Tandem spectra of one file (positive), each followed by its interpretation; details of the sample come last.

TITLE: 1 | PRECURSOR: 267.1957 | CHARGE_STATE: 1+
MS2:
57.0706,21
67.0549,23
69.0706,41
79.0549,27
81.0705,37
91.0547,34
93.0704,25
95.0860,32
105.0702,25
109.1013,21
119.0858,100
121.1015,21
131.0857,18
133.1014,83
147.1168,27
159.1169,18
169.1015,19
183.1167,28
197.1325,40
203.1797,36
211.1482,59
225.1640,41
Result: Small ions: 119.0858 C9H11+, 109.1013 C8H13+, 105.0702 C8H9+, 95.0860 C7H11+, 93.0704 C7H9+, 91.0547 C7H7+, 81.0705 C6H9+, 79.0549 C6H7+, 69.0706 C5H9+, 67.0549 C5H7+, 57.0706 C4H9+. Commonly read as 91.0547 (benzyl or tropylium), though other structures fit. It comes off at 322 s.

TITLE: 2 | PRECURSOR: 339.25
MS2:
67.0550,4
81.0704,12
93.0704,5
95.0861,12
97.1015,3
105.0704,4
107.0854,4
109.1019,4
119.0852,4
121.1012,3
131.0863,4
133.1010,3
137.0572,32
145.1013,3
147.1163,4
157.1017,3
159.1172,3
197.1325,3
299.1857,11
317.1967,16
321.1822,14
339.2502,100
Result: Small ions: 131.0863 C10H11+, 119.0852 C9H11+, 109.1019 C8H13+, 107.0854 C8H11+, 105.0704 C8H9+, 97.1015 C7H13+, 95.0861 C7H11+, 93.0704 C7H9+, 81.0704 C6H9+, 67.0550 C5H7+. It comes off at 321 s.

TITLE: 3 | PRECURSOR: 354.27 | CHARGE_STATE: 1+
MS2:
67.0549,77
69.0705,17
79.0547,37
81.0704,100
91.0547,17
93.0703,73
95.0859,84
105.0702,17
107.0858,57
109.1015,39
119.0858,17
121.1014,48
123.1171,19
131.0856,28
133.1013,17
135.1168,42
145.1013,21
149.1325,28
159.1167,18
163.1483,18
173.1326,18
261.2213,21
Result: Small ions: 149.1325 C11H17+, 145.1013 C11H13+, 131.0856 C10H11+, 119.0858 C9H11+, 109.1015 C8H13+, 107.0858 C8H11+, 105.0702 C8H9+, 95.0859 C7H11+, 93.0703 C7H9+, 91.0547 C7H7+, 81.0704 C6H9+, 79.0547 C6H7+, 69.0705 C5H9+, 67.0549 C5H7+. Commonly read as 91.0547 (benzyl or tropylium), though other structures fit. It comes off at 318 s.

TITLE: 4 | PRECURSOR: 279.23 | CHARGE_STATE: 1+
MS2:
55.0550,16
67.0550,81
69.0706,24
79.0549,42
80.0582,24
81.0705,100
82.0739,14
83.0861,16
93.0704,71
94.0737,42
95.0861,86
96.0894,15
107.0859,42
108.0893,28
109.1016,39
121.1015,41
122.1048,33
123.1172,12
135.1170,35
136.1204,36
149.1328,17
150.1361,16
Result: Small ions: 83.0861 C6H11+, 79.0549 C6H7+, 69.0706 C5H9+, 67.0550 C5H7+, 55.0550 C4H7+. It comes off at 322 s.

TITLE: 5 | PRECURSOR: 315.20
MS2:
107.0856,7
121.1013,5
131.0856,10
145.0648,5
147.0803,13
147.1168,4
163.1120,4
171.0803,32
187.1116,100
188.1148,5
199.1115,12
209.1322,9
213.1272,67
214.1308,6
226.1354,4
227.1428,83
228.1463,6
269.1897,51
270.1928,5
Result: Small ions: 107.0856 C8H11+. It comes off at 325 s.

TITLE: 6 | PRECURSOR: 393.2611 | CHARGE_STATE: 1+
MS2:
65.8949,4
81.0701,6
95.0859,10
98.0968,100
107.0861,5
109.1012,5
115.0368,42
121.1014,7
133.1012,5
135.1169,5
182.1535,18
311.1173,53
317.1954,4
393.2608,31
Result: Small ions: 98.0968 C6H12N+, 95.0859 C7H11+, 81.0701 C6H9+. It comes off at 319 s.

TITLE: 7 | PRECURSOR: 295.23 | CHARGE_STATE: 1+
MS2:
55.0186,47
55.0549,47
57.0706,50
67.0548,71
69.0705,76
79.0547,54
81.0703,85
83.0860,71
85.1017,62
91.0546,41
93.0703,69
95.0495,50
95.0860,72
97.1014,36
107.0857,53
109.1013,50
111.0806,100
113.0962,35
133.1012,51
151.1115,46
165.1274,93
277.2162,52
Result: Small ions: 95.0860 C7H11+, 95.0495 C6H7O+, 93.0703 C7H9+, 91.0546 C7H7+, 85.1017 C6H13+, 83.0860 C6H11+, 81.0703 C6H9+, 79.0547 C6H7+, 69.0705 C5H9+, 67.0548 C5H7+, 57.0706 C4H9+, 55.0549 C4H7+, 55.0186 C3H3O+. Commonly read as 91.0546 (benzyl or tropylium), though other structures fit. It comes off at 320 s.

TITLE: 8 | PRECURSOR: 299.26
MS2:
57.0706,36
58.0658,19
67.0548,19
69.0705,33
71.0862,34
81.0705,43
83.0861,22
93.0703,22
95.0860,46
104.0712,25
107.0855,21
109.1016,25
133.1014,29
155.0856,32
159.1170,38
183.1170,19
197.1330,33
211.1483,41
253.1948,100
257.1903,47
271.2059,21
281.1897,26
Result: Small ions: 109.1016 C8H13+, 95.0860 C7H11+, 93.0703 C7H9+, 83.0861 C6H11+, 81.0705 C6H9+, 71.0862 C5H11+, 69.0705 C5H9+, 67.0548 C5H7+, 58.0658 C3H8N+, 57.0706 C4H9+. It comes off at 322 s.

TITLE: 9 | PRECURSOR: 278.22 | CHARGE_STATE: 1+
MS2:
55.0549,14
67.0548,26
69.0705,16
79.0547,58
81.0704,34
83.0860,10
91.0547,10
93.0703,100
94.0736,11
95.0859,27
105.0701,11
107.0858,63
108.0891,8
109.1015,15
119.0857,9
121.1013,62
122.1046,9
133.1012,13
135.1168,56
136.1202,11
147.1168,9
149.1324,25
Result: Ion formula probably C18H29O2+. Class: Fatty Acyls. The selected precursor is its M+1 isotope peak. (p = 0.90). It comes off at 317 s.

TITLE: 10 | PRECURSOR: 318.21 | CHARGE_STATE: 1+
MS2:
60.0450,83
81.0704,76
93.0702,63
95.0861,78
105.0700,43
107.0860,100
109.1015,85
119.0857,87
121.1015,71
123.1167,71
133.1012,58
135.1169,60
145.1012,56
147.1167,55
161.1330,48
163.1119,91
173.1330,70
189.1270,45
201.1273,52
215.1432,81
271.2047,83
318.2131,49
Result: Small ions: 109.1015 C8H13+, 107.0860 C8H11+, 105.0700 C8H9+, 95.0861 C7H11+, 93.0702 C7H9+, 81.0704 C6H9+, 60.0450 C2H6NO+. It comes off at 318 s.

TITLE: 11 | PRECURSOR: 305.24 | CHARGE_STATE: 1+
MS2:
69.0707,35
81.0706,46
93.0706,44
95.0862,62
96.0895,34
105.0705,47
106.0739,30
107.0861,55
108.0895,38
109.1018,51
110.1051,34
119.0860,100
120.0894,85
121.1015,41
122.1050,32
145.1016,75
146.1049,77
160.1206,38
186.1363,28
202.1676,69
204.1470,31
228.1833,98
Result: Small ions: 105.0705 C8H9+, 95.0862 C7H11+, 93.0706 C7H9+, 81.0706 C6H9+, 69.0707 C5H9+. It comes off at 326 s.

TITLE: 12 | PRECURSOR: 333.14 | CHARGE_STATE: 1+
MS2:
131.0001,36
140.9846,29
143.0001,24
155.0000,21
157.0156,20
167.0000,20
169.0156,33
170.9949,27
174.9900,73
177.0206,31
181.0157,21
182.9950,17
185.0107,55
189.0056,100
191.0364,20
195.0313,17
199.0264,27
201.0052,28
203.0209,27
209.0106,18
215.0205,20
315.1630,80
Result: No confident match or formula. It comes off at 320 s.

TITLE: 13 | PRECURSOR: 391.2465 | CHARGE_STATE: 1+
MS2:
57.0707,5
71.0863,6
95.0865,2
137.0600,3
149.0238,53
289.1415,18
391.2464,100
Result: Small ions: 71.0863 C5H11+, 57.0707 C4H9+. It comes off at 326 s.

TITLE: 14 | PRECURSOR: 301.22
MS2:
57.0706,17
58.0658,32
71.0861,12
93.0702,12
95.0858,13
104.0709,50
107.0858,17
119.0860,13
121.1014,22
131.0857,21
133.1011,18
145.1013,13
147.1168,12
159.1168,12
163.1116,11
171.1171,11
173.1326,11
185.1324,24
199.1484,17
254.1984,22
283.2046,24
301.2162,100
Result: Small ions: 104.0709 C4H10NO2+, 95.0858 C7H11+, 93.0702 C7H9+, 71.0861 C5H11+, 58.0658 C3H8N+, 57.0706 C4H9+. It comes off at 320 s.

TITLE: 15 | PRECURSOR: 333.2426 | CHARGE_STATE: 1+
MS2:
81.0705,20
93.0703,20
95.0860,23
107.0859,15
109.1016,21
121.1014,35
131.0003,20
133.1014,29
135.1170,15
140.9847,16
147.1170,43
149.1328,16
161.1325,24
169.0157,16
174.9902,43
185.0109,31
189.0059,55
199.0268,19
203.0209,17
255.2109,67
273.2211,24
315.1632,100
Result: Small ions: 161.1325 C12H17+, 149.1328 C11H17+, 109.1016 C8H13+, 107.0859 C8H11+, 95.0860 C7H11+, 93.0703 C7H9+, 81.0705 C6H9+. It comes off at 318 s.

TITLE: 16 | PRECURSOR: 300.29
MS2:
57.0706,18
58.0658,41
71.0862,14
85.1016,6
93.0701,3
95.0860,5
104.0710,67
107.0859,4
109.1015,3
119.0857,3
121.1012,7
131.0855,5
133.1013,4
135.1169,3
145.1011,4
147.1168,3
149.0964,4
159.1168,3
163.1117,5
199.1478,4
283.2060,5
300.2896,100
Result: Small ions: 104.0710 C4H10NO2+, 95.0860 C7H11+, 85.1016 C6H13+, 71.0862 C5H11+, 58.0658 C3H8N+, 57.0706 C4H9+. It comes off at 318 s.

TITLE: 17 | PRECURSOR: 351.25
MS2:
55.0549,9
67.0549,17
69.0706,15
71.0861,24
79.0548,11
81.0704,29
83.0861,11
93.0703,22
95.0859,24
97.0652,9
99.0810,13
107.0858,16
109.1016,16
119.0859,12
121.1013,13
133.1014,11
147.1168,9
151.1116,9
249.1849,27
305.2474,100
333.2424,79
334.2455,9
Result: Small ions: 119.0859 C9H11+, 109.1016 C8H13+, 107.0858 C8H11+, 99.0810 C6H11O+, 97.0652 C6H9O+, 95.0859 C7H11+, 93.0703 C7H9+, 83.0861 C6H11+, 81.0704 C6H9+, 79.0548 C6H7+, 71.0861 C5H11+, 69.0706 C5H9+, 67.0549 C5H7+, 55.0549 C4H7+. It comes off at 324 s.

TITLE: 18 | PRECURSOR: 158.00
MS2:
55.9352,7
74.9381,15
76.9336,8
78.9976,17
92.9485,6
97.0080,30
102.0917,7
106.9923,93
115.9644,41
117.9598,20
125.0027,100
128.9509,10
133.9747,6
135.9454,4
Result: Likely inorganic or metal-containing ion. A better scan would help confirm this. (p = 0.78). It comes off at 324 s.

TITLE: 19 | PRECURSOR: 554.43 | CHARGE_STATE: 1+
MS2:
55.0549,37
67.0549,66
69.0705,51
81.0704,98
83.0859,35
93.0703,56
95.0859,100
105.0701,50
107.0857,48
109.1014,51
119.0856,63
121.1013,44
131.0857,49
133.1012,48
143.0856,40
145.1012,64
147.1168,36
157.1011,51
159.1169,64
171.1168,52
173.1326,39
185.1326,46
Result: Small ions: 173.1326 C13H17+, 171.1168 C13H15+, 159.1169 C12H15+, 157.1011 C12H13+, 145.1012 C11H13+, 143.0856 C11H11+, 131.0857 C10H11+, 119.0856 C9H11+, 109.1014 C8H13+, 107.0857 C8H11+, 105.0701 C8H9+, 95.0859 C7H11+, 93.0703 C7H9+, 83.0859 C6H11+, 81.0704 C6H9+, 69.0705 C5H9+, 67.0549 C5H7+, 55.0549 C4H7+. It comes off at 318 s.

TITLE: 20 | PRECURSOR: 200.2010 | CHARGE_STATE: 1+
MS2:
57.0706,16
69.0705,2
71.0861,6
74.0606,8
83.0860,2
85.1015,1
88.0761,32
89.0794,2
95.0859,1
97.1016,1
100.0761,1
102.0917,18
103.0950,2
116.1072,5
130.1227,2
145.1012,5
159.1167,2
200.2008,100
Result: Small ions: 116.1072 C6H14NO+, 102.0917 C5H12NO+, 88.0761 C4H10NO+, 83.0860 C6H11+, 74.0606 C3H8NO+, 71.0861 C5H11+, 69.0705 C5H9+, 57.0706 C4H9+. It comes off at 323 s.

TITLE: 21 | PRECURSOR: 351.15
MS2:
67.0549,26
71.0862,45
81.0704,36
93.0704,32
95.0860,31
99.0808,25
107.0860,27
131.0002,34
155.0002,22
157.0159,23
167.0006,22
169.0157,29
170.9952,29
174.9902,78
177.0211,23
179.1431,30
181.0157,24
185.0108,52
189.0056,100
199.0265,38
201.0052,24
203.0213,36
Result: Reads as nickel adduct ion (NiC15H33O3S+). (p = 0.80). It comes off at 321 s.

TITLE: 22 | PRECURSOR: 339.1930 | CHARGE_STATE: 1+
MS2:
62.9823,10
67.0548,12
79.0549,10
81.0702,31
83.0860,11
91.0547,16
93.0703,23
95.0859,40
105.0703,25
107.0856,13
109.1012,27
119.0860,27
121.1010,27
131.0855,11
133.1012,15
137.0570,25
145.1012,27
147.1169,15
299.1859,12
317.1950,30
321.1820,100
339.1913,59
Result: Small ions: 145.1012 C11H13+, 131.0855 C10H11+, 119.0860 C9H11+, 109.1012 C8H13+, 107.0856 C8H11+, 105.0703 C8H9+, 95.0859 C7H11+, 93.0703 C7H9+, 91.0547 C7H7+, 83.0860 C6H11+, 81.0702 C6H9+, 79.0549 C6H7+, 67.0548 C5H7+. Commonly read as 91.0547 (benzyl or tropylium), though other structures fit. It comes off at 320 s.

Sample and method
Sample origin: Euphorbiaceae
Acquired on: Q-Exactive Plus
Preparation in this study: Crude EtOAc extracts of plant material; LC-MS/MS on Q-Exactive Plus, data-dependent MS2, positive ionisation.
Sample: method: Q-Exactive Plus, ddMS2, positive mode; material: plant crude extract; setting: New Caledonia; extract: ethyl acetate
Data set: New Caledonian Euphorbiaceae part2
